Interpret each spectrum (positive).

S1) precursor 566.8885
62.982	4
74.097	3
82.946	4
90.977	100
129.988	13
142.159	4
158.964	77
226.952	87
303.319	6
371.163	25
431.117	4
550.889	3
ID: Likely inorganic or metal-containing ion. Confidence 0.80. RT 827 s.

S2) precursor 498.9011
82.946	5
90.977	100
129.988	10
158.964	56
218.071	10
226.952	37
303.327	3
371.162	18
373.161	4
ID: Reads as salt cluster ion (C7H3O10F6Na6+). Confidence 0.96. RT 828 s.

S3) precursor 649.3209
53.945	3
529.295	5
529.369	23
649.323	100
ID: Tentative composition C33H54NaO7S2+. Confidence 0.52. RT 826 s.
Peak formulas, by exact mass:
- 529.369 C31H54NaO3S+
- 649.323 C33H54NaO7S2+ precursor

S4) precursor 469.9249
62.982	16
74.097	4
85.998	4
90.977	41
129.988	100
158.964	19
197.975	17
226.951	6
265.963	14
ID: Likely inorganic or metal-containing ion. Confidence 0.80. RT 828 s.

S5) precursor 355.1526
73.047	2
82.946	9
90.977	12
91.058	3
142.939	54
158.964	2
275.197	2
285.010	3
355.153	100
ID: Likely siloxane background ion. This scan alone may not settle the call. Confidence 0.93. RT 826 s.

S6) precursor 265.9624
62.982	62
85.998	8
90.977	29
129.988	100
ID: Likely inorganic or metal-containing ion. Confidence 0.80. RT 829 s.

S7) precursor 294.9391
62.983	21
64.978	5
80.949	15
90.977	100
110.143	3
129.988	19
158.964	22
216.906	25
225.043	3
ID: Likely inorganic or metal-containing ion. Confidence 0.80. RT 824 s.

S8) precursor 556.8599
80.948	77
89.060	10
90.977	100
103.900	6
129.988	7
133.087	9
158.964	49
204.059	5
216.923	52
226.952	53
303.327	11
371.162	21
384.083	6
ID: Likely inorganic or metal-containing ion. Confidence 0.80. RT 829 s.

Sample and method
Source given for the study: environmental samples
Acquired on: Q Exactive HF
Preparation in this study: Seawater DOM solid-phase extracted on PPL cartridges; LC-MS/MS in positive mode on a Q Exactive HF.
Method: LC-MS/MS positive mode, Q Exactive HF
Extract: PPL solid-phase extraction
Setting: ocean cast 12
Material: seawater dissolved organic matter
Study: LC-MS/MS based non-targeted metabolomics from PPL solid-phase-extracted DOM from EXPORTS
Keywords: DOM, LC-MS/MS
